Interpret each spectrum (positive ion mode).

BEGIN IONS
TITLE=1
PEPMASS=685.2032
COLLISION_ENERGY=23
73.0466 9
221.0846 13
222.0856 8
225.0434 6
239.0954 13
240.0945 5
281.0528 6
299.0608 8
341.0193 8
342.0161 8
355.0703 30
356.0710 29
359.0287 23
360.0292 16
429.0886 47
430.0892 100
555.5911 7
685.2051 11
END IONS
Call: Reads as siloxane background ion. Elutes at 1356 s.

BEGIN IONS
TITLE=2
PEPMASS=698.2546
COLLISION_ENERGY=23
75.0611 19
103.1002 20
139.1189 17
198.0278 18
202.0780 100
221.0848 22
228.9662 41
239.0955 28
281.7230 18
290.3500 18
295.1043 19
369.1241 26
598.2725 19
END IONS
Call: Reads as siloxane background ion. A better scan would help confirm this. Elutes at 1396 s.

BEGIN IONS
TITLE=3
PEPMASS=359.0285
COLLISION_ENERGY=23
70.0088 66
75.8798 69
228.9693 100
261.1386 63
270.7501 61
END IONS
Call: Reads as inorganic or metal-containing ion. The spectrum may be mixed. Elutes at 1440 s.

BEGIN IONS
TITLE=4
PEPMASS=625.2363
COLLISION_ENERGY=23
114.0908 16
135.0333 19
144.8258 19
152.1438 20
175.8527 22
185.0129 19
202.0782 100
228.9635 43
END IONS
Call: No formula scored well. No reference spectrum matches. Elutes at 1443 s.

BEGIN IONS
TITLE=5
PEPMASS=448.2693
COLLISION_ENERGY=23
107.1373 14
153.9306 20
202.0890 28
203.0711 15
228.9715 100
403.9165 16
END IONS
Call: Ion formula probably C25H38NO6+. Much of the strong signal is not assigned to this ion. Elutes at 1453 s.

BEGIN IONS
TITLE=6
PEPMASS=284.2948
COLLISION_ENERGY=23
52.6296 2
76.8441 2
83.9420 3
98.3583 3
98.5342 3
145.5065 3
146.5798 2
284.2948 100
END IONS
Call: Ion formula probably C18H38NO+. A better scan would help confirm this. Elutes at 1455 s.

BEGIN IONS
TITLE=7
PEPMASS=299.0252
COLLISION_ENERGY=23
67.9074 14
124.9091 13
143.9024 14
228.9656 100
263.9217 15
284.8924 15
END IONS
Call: Reads as inorganic or metal-containing ion. Elutes at 1468 s.

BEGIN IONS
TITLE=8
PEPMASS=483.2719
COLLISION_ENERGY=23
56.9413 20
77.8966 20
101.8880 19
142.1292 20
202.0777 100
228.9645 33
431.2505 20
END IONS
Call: Ion formula probably C27H40NaO6+. This ion alone may not settle the call. Much of the strong signal is not assigned to this ion. Elutes at 1473 s.

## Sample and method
Source: Homo sapiens
Mass spectrometer: Thermo Orbitrap Exploris 240
Preparation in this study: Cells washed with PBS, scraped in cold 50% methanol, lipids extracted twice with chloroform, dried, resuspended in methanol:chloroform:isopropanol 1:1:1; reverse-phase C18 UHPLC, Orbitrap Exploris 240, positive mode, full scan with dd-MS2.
Material: cultured fibroblast cells
Treatment: HCMV infection (TB40/E-GFP)
Strain: HFF-hTERT fibroblasts
Time: 48 hours post infection
Dataset: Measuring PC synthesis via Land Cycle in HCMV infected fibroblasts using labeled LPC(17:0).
